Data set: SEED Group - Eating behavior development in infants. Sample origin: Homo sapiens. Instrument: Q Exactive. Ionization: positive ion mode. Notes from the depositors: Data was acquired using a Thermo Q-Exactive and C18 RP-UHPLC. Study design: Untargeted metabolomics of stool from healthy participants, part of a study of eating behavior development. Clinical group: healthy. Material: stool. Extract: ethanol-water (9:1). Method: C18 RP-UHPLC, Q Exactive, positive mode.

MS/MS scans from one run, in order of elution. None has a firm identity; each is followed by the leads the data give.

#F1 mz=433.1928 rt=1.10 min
{"ms2": [[70.0655, 27, "C4H8N+"], [72.0810, 38, "C4H10N+"], [86.0965, 100, "C5H12N+"], [132.1020, 26, "C6H14NO2+"], [141.0658, 28, "C6H9N2O2+"], [159.0766, 46, "C6H11N2O3+"], [187.0715, 35, "C7H11N2O4+"], [201.1233, 35, "C9H17N2O3+"], [247.1290, 40, "C10H19N2O5+ (loss of C7H10N2O4)"], [302.0968, 25, "C11H16N3O7+ (loss of C6H13NO2)"]]}
Assignment: Ion formula probably C17H29N4O9+. This spectrum alone may not be enough to confirm it. (p = 0.56)

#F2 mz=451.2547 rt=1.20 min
{"ms2": [[70.0654, 7, "C4H8N+"], [84.0809, 32, "C5H10N+"], [130.0863, 63, "C6H12NO2+"], [147.1128, 100, "C6H15N2O2+"], [170.1537, 5, "C10H20NO+"], [204.0632, 8], [327.1302, 5, "C13H19N4O6+ (loss of C9H16)"]]}
Assignment: Ion formula probably C22H35N4O6+. (p = 0.57)

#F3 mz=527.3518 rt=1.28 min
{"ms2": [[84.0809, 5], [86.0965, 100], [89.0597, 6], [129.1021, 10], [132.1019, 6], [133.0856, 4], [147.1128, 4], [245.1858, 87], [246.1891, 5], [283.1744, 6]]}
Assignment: Fragments with one fitting formula: 132.1019 C6H14NO2+, 129.1021 C6H13N2O+, 89.0597 C4H9O2+, 86.0965 C5H12N+. Possible markers: 86.0965 (leucine or isoleucine immonium). Tentative formulas, best first: C28H51N2O5S+ (score 0.20, explains 92%).

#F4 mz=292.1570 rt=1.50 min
{"ms2": [[70.0654, 16, "C4H8N+"], [86.0965, 13, "C5H12N+"], [97.0648, 28, "C6H9O+ (loss of C7H17NO3S)"], [146.0962, 14, "C10H12N+ (loss of C3H14O4S)"], [153.1274, 54, "C10H17O+ (loss of C3H9NO3S)"], [161.0646, 14], [188.0706, 35], [274.1471, 100, "C13H24NO3S+ (loss of H2O)"], [275.1382, 14], [292.1588, 30, "C13H26NO4S+ precursor"]]}
Assignment: Likely formula C13H25NO4S ([M+H]+, ion C13H26NO4S+). (p = 0.90)

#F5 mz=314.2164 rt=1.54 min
{"ms2": [[87.0441, 22, "C4H7O2+"], [89.0598, 100, "C4H9O2+"], [103.0390, 78, "C4H7O3+"], [131.0703, 17, "C6H11O3+ (loss of C7H21NO4)"], [133.0860, 53, "C6H13O3+ (loss of C7H19NO4)"], [147.0652, 7, "C6H11O4+ (loss of C7H21NO3)"], [175.0966, 8], [177.1122, 20], [283.1747, 30, "C12H27O7+ (loss of CH5N)"], [297.1538, 19]]}
Assignment: Ion formula probably C13H32NO7+. (p = 0.59)

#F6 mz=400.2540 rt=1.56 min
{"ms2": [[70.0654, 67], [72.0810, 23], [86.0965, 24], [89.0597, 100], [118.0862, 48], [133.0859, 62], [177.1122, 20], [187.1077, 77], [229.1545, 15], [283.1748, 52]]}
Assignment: Fragments with one fitting formula: 133.0859 C6H13O3+, 118.0862 C5H12NO2+, 89.0597 C4H9O2+, 86.0965 C5H12N+, 72.0810 C4H10N+, 70.0654 C4H8N+. Possible markers: 133.0859 (polyethylene glycol unit), 89.0597 (polyethylene glycol unit), 86.0965 (leucine or isoleucine immonium).

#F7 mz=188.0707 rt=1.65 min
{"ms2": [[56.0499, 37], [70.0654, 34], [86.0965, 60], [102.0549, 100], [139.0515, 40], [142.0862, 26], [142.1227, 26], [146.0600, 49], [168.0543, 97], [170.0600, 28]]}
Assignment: Ion formula probably C11H10NO2+.

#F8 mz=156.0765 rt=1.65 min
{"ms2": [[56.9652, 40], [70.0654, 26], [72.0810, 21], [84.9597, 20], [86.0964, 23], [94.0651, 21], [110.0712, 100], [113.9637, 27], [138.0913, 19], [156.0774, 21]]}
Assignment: Likely formula C6H9N3O2 ([M+H]+, ion C6H10N3O2+).

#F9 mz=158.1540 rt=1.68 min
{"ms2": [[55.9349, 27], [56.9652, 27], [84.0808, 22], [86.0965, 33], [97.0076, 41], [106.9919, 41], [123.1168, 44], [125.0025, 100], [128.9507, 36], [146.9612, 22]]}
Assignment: Ion formula probably C9H20NO+. Much of the strong signal is not assigned to this ion.

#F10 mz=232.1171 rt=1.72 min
{"ms2": [[72.0810, 87, "C4H10N+ (loss of C6H8O5)"], [86.0965, 100, "C5H12N+ (loss of C5H6O5)"], [130.0651, 16, "C9H8N+ (loss of CH10O5)"], [144.0809, 11], [146.0600, 11, "C9H8NO+ (loss of CH10O4)"], [158.0965, 83], [159.1002, 21], [168.0806, 15], [188.0705, 25], [214.0868, 21]]}
Assignment: Ion formula probably C10H18NO5+. Likely class: Carboxylic acids and derivatives. (p = 0.60)

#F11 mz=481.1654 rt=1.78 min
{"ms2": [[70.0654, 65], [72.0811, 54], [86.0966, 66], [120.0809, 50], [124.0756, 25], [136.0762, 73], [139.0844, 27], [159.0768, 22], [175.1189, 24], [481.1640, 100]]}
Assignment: Fragments with one fitting formula: 159.0768 C6H11N2O3+, 136.0762 C8H10NO+, 124.0756 C7H10NO+, 120.0809 C8H10N+, 86.0966 C5H12N+, 72.0811 C4H10N+, 70.0654 C4H8N+. Possible markers: 136.0762 (tyrosine immonium), 120.0809 (phenylalanine immonium), 86.0966 (leucine or isoleucine immonium).

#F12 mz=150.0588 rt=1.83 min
{"ms2": [[56.0499, 86, "C3H6N+ (loss of C2H6O2S)"], [56.9652, 42], [61.0111, 31, "C2H5S+ (loss of C3H7NO2)"], [100.0243, 46], [102.0550, 27, "C4H8NO2+ (loss of CH4S)"], [104.0528, 100, "C4H10NS+ (loss of CH2O2)"], [105.9630, 29], [122.0192, 29], [128.0191, 98], [133.0317, 69, "C5H9O2S+ (loss of NH3)"]]}
Assignment: Likely Methionine, CSCCC(N)C(=O)O or a close isomer (C5H11NO2S, [M+H]+). (p = 0.84).
Structure candidates for C5H11NO2S [M+H]+, most likely first: Methionine, CSCCC(N)C(=O)O, p=0.47 | not listed, p=0.53

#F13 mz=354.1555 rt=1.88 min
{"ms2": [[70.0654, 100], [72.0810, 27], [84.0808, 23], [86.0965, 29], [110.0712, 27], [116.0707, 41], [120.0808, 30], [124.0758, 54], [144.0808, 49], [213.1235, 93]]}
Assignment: Fragments with one fitting formula: 144.0808 C10H10N+, 124.0758 C7H10NO+, 120.0808 C8H10N+, 116.0707 C5H10NO2+, 110.0712 C5H8N3+, 86.0965 C5H12N+, 84.0808 C5H10N+, 72.0810 C4H10N+, 70.0654 C4H8N+. Possible markers: 120.0808 (phenylalanine immonium), 110.0712 (histidine immonium), 86.0965 (leucine or isoleucine immonium). Tentative formulas, best first: C18H20N5O3+ (score 0.37, explains 87%).

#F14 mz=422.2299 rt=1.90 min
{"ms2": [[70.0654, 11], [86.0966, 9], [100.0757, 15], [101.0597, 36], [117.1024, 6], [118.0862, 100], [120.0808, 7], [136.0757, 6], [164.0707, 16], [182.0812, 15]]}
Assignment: Fragments with one fitting formula: 136.0757 C8H10NO+, 120.0808 C8H10N+, 118.0862 C5H12NO2+, 117.1024 C5H13N2O+, 101.0597 C5H9O2+, 100.0757 C5H10NO+, 86.0966 C5H12N+, 70.0654 C4H8N+.

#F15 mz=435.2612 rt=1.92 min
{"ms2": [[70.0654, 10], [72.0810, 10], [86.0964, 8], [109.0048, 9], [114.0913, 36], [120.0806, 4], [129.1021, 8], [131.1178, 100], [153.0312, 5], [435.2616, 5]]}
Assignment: Tentative formulas, best first: C20H40N2O6P+ (score 0.55, explains 91%). The first would be C20H39N2O6P as [M+H]+. Assuming C20H40N2O6P+: fragment formulas: 153.0312 C4H10O4P+, 131.1178 C6H15N2O+, 129.1021 C6H13N2O+, 120.0806 C8H10N+, 114.0913 C6H12NO+, 109.0048 C2H6O3P+, 86.0964 C5H12N+, 72.0810 C4H10N+, 70.0654 C4H8N+.

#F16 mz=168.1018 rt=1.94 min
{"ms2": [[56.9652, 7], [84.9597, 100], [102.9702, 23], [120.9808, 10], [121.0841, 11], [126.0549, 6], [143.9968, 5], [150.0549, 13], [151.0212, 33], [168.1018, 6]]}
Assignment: Ion formula probably C9H14NO2+. Much of the strong signal is not assigned to this ion.

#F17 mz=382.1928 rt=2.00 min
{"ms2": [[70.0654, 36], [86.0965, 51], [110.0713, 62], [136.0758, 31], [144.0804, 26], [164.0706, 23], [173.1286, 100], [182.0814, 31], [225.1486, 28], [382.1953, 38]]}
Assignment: Fragments with one fitting formula: 173.1286 C8H17N2O2+, 144.0804 C10H10N+, 136.0758 C8H10NO+, 110.0713 C5H8N3+, 86.0965 C5H12N+, 70.0654 C4H8N+. Possible markers: 136.0758 (tyrosine immonium), 110.0713 (histidine immonium), 86.0965 (leucine or isoleucine immonium).

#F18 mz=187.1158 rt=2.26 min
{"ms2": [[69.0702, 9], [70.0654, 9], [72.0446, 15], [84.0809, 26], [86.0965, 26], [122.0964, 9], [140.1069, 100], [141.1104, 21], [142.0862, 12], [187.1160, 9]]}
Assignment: Likely formula C9H15NO3 ([M+H]+, ion C9H16NO3+). What was isolated is the M+1 isotope of that ion. (p = 0.84)

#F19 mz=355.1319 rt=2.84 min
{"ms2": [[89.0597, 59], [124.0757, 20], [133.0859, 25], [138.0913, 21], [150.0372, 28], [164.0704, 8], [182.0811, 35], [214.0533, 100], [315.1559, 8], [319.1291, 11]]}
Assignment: Tentative formulas, best first: C16H23N2O5S+ (score 0.57, explains 91%). The first would be C16H22N2O5S as [M+H]+. Assuming C16H23N2O5S+: fragment formulas: 319.1291 C16H19N2O5+, 214.0533 C9H12NO3S+, 182.0811 C9H12NO3+, 164.0704 C9H10NO2+, 150.0372 C8H8NS+, 138.0913 C8H12NO+, 133.0859 C6H13O3+, 124.0757 C7H10NO+, 89.0597 C4H9O2+.

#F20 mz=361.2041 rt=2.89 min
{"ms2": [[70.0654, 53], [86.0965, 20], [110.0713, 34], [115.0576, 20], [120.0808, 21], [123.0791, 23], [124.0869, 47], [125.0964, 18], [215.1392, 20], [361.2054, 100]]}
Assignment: Fragments with one fitting formula: 125.0964 C8H13O+, 124.0869 C6H10N3+, 120.0808 C8H10N+, 110.0713 C5H8N3+, 86.0965 C5H12N+, 70.0654 C4H8N+. Possible markers: 120.0808 (phenylalanine immonium), 110.0713 (histidine immonium), 86.0965 (leucine or isoleucine immonium).

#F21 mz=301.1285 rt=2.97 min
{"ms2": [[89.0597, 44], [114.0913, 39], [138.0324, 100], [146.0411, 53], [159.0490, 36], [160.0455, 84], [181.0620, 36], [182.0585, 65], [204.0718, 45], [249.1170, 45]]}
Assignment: Fragments with one fitting formula: 114.0913 C6H12NO+, 89.0597 C4H9O2+. Possible markers: 89.0597 (polyethylene glycol unit).

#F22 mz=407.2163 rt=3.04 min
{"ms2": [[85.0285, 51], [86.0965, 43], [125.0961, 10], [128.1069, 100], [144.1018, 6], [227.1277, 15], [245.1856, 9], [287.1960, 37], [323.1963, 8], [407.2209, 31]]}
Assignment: Fragments with one fitting formula: 144.1018 C7H14NO2+, 128.1069 C7H14NO+, 125.0961 C8H13O+, 86.0965 C5H12N+, 85.0285 C4H5O2+. Possible markers: 86.0965 (leucine or isoleucine immonium). Tentative formulas, best first: C21H31N2O6+ (score 0.17, explains 100%).

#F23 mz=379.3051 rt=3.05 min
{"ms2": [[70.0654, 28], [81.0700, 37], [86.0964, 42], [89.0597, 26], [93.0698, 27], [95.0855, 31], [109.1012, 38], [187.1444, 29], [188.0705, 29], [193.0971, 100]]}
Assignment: Fragments with one fitting formula: 109.1012 C8H13+, 95.0855 C7H11+, 93.0698 C7H9+, 89.0597 C4H9O2+, 86.0964 C5H12N+, 81.0700 C6H9+, 70.0654 C4H8N+. Possible markers: 89.0597 (polyethylene glycol unit), 86.0964 (leucine or isoleucine immonium), 70.0654 (proline immonium).

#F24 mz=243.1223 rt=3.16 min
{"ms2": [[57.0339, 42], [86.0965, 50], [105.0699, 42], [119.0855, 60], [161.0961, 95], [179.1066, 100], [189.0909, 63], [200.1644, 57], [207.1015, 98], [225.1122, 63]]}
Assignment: Neutral losses: H2O to 225.1122, 2 H2O to 207.1015, 3 H2O to 189.0909, CH2O2 + H2O to 179.1066. Fragments with one fitting formula: 119.0855 C9H11+, 105.0699 C8H9+, 86.0965 C5H12N+, 57.0339 C3H5O+. Possible markers: 86.0965 (leucine or isoleucine immonium).

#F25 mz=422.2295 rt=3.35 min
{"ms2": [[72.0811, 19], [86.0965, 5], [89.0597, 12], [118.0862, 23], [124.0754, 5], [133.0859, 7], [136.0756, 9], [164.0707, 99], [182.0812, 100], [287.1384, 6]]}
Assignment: Fragments with one fitting formula: 136.0756 C8H10NO+, 133.0859 C6H13O3+, 118.0862 C5H12NO2+, 89.0597 C4H9O2+, 72.0811 C4H10N+.

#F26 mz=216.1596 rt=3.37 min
{"ms2": [[56.0500, 28, "C3H6N+ (loss of C8H16O3)"], [70.0654, 5, "C4H8N+ (loss of C7H14O3)"], [74.0603, 5, "C3H8NO+ (loss of C8H14O2)"], [84.0445, 4, "C4H6NO+ (loss of C7H16O2)"], [84.0809, 5, "C5H10N+ (loss of C6H12O3)"], [102.0550, 100, "C4H8NO2+ (loss of C7H14O)"], [170.1539, 17, "C10H20NO+ (loss of CH2O2)"], [172.1332, 17, "C9H18NO2+ (loss of C2H4O)"], [216.1595, 31, "C11H22NO3+ precursor"]]}
Assignment: Likely formula C11H21NO3 ([M+H]+, ion C11H22NO3+). Likely class: Carboxylic acids and derivatives. (p = 0.82).
Structure candidates for C11H21NO3 [M+H]+, most likely first: CCC=CCCCNC(C(=O)O)C(C)O, p=0.19 | not listed, p=0.81

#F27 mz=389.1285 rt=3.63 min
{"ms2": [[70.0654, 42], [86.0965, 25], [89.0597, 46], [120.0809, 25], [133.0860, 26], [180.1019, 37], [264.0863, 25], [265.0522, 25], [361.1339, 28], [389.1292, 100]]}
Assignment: Neutral losses: CO to 361.1339. Fragments with one fitting formula: 133.0860 C6H13O3+, 120.0809 C8H10N+, 89.0597 C4H9O2+, 86.0965 C5H12N+, 70.0654 C4H8N+. Possible markers: 133.0860 (polyethylene glycol unit), 120.0809 (phenylalanine immonium), 89.0597 (polyethylene glycol unit). Tentative formulas, best first: C18H21N4O4S+ (score 0.16, explains 92%).

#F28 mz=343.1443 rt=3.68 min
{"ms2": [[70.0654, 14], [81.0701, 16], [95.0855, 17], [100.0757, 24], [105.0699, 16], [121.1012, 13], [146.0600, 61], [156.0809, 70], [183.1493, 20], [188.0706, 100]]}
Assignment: Fragments with one fitting formula: 156.0809 C11H10N+, 105.0699 C8H9+, 100.0757 C5H10NO+, 95.0855 C7H11+, 81.0701 C6H9+, 70.0654 C4H8N+. Tentative formulas, best first: C22H19N2O2+ (score 0.35, explains 100%).

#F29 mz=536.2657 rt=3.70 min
{"ms2": [[85.0285, 12, "C4H5O2+"], [89.0597, 7], [97.0284, 7, "C5H5O2+"], [147.1167, 6, "C11H15+"], [148.0038, 100], [165.0910, 8, "C10H13O2+"], [193.1221, 7, "C12H17O2+"], [393.2398, 6], [411.2505, 51, "C24H36NaO4+ (loss of C2H7NO3S)"], [536.2631, 13, "C26H43NNaO7S+ precursor"]]}
Assignment: Likely CC(CCC(=O)NCCS(=O)(=O)O)C1CCC2C3C(O)CC4CC(=O)CCC4(C)C3CC(O)C12C or a close isomer (C26H43NO7S, [M+Na]+). Likely class: Steroids and steroid derivatives. (p = 0.74).
Structure candidates for C26H43NO7S [M+Na]+, most likely first: CC(CCC(=O)NCCS(=O)(=O)O)C1CCC2C3C(O)CC4CC(=O)CCC4(C)C3CC(O)C12C, p=0.27 | not listed, p=0.73

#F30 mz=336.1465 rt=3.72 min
{"ms2": [[81.0700, 7, "C6H9+"], [108.0113, 7, "C2H6NO2S+"], [126.0219, 100, "C2H8NO3S+"], [133.1011, 8, "C10H13+"], [138.0913, 8, "C8H12NO+ (loss of C6H14O5S)"], [147.1167, 21, "C11H15+ (loss of C3H11NO6S)"], [164.0706, 24, "C9H10NO2+ (loss of C5H16O4S)"], [175.1117, 10, "C12H15O+ (loss of C2H11NO5S)"], [193.1220, 8, "C12H17O2+ (loss of C2H9NO4S)"], [207.1129, 17]]}
Assignment: Ion formula probably C14H26NO6S+. (p = 0.70)
